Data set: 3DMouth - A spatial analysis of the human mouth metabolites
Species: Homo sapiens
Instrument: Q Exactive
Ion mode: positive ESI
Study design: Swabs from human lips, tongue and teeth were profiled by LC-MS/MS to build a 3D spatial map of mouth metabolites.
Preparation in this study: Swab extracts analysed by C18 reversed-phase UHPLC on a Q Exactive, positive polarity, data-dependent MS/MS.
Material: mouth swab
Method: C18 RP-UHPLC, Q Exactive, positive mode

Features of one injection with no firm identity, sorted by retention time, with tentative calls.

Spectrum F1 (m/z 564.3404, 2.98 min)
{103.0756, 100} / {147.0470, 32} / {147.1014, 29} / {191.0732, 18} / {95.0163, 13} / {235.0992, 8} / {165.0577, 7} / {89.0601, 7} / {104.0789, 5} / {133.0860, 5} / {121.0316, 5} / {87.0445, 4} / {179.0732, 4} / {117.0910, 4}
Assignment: Tentative composition C24H54NO11S+.
Peaks:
- 89.0601: C4H9O2+
- 95.0163: C2H7O2S+
- 103.0756: C5H11O2+
- 121.0316: C4H9O2S+
- 147.0470: C6H11O2S+
- 147.1014: C7H15O3+
- 165.0577: C6H13O3S+
- 191.0732: C8H15O3S+

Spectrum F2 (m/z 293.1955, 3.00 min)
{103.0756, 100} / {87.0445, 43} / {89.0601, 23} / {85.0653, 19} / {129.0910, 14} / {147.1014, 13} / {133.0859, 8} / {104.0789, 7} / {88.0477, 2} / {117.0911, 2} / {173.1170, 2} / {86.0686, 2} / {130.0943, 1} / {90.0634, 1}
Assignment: Likely formula C14H28O6 ([M+H]+, ion C14H29O6+).
Peaks:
- 85.0653: C5H9O+
- 87.0445: C4H7O2+
- 89.0601: C4H9O2+
- 103.0756: C5H11O2+ (loss of C9H18O4)
- 129.0910: C7H13O2+ (loss of C7H16O4)
- 147.1014: C7H15O3+ (loss of C7H14O3)
Ranked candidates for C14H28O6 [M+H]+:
- C=CCOCCOCCOCCOCCOCCOC, p=0.47
- 2,12-dimethyl-1,4,7,10,13,16-hexaoxacyclooctadecane, CC1COCCOCCOCC(C)OCCOCCO1, p=0.03
- something else, p=0.50

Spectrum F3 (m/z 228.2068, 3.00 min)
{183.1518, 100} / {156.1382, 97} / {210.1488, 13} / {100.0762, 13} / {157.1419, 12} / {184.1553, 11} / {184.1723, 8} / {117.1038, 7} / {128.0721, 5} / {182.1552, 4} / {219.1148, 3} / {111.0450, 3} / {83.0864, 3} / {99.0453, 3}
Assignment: Tentative composition C12H26N3O+.

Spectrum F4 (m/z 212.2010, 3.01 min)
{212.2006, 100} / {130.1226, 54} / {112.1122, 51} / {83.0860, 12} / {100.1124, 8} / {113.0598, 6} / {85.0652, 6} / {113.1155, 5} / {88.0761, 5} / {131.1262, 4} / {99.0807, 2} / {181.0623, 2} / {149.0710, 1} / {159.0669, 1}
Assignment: Likely formula C13H25NO ([M+H]+, ion C13H26NO+).
Peaks:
- 83.0860: C6H11+ (loss of C7H15NO)
- 85.0652: C5H9O+ (loss of C8H17N)
- 88.0761: C4H10NO+ (loss of C9H16)
- 99.0807: C6H11O+ (loss of C7H15N)
- 100.1124: C6H14N+ (loss of C7H12O)
- 112.1122: C7H14N+ (loss of C6H12O)
- 130.1226: C7H16NO+ (loss of C6H10)
- 212.2006: C13H26NO+ precursor

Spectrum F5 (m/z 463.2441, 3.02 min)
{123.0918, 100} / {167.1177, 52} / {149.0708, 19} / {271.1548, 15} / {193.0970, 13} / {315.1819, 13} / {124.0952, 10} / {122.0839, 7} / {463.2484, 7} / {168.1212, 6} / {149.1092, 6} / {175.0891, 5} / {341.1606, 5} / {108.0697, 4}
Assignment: Likely formula C25H30N6O3 ([M+H]+, ion C25H31N6O3+). Class: Benzene and substituted derivatives.
Peaks:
- 123.0918: C7H11N2+
- 149.0708: C8H9N2O+
- 149.1092: C9H13N2+
- 167.1177: C9H15N2O+
- 193.0970: C10H13N2O2+
- 315.1819: C17H23N4O2+ (loss of C8H8N2O)
- 341.1606: C18H21N4O3+ (loss of C7H10N2)
- 463.2484: C25H31N6O3+ precursor

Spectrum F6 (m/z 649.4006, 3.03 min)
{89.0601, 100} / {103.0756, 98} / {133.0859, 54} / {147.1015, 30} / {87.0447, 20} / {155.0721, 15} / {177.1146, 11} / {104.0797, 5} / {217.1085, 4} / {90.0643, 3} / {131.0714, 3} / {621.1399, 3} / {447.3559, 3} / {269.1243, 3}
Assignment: [M+H]+ of C29H60O15; a weak lead is COCCOCCOCCOCCOCCOCCOCCOCCOCCOCCOCCOCCOCCOCCO or something close to it.
Peaks:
- 87.0447: C4H7O2+
- 89.0601: C4H9O2+
- 103.0756: C5H11O2+
- 147.1015: C7H15O3+
- 177.1146: C8H17O4+
- 217.1085: C10H17O5+
Ranked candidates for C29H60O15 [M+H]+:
- COCCOCCOCCOCCOCCOCCOCCOCCOCCOCCOCCOCCOCCOCCO, p=0.40
- something else, p=0.60

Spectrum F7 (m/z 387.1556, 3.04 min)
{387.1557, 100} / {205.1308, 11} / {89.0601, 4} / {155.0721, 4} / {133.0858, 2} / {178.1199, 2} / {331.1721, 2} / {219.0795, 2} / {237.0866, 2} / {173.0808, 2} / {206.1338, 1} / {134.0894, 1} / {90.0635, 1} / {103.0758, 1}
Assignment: Tentative composition C18H24N2NaO6+. This ion alone may not settle the call.
Peaks:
- 89.0601: C4H9O2+
- 103.0758: C5H11O2+
- 178.1199: C9H17NNaO+
- 205.1308: C10H18N2NaO+ (loss of C8H6O5)
- 387.1557: C18H24N2NaO6+ precursor

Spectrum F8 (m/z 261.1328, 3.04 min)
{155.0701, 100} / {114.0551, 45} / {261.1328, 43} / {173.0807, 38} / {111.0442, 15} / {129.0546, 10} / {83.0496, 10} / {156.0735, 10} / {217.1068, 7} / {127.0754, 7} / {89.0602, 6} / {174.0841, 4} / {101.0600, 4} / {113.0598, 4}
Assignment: [M+H]+ of C12H20O6; best candidate, uncertain: 1,4,7,10-tetraoxacyclohexadecane-11,16-dione, O=C1CCCCC(=O)OCCOCCOCCO1.
Peaks:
- 83.0496: C5H7O+ (loss of C7H14O5)
- 89.0602: C4H9O2+ (loss of C8H12O4)
- 111.0442: C6H7O2+ (loss of C6H14O4)
- 127.0754: C7H11O2+ (loss of C5H10O4)
- 129.0546: C6H9O3+ (loss of C6H12O3)
- 173.0807: C8H13O4+ (loss of C4H8O2)
- 217.1068: C10H17O5+ (loss of C2H4O)
- 261.1328: C12H21O6+ precursor
Ranked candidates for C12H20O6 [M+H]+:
- 1,4,7,10-tetraoxacyclohexadecane-11,16-dione, O=C1CCCCC(=O)OCCOCCOCCO1, p=0.54
- something else, p=0.46
